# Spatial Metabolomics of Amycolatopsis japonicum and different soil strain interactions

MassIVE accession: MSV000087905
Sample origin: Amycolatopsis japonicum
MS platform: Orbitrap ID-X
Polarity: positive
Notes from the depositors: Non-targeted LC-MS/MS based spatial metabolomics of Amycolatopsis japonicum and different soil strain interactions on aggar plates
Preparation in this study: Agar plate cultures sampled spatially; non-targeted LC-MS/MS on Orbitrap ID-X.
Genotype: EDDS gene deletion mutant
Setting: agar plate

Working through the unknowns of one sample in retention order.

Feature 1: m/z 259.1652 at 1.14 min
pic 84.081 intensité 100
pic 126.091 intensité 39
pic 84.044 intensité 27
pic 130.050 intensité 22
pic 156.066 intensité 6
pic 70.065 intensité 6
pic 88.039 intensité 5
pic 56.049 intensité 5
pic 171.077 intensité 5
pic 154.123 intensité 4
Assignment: Main product ions: 126.091 C7H12NO+, 84.081 C5H10N+. Ion C12H23N2O4+, likely [M+H]+ of C12H22N2O4; structure open.

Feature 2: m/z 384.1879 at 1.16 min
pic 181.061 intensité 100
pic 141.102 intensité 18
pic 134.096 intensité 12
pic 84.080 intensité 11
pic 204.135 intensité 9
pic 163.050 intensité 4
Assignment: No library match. Candidate ion formulas, none certain: C16H26N5O6+ (100% of fragment height). By mass alone: 141.102 C7H13N2O+, 134.096 C9H12N+, 84.080 C5H10N+.

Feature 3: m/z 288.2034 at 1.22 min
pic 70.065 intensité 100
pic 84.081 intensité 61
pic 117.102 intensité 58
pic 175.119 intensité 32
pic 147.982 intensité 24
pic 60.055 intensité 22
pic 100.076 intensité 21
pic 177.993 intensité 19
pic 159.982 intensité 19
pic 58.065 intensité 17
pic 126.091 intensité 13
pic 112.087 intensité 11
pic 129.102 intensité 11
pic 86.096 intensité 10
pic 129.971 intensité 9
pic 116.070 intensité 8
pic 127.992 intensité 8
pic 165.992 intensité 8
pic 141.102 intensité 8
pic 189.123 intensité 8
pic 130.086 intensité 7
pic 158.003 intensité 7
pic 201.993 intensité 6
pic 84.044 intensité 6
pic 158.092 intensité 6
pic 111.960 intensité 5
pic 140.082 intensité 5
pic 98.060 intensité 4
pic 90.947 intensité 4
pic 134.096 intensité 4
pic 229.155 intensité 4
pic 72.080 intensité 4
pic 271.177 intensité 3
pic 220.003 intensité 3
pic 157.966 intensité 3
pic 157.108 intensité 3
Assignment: Peaks explained: 117.102 C5H13N2O+, 84.081 C5H10N+, 70.065 C4H8N+. Ion C12H26N5O3+, likely [M+H]+ of C12H25N5O3; structure open. Likely class: Carboxylic acids and derivatives.
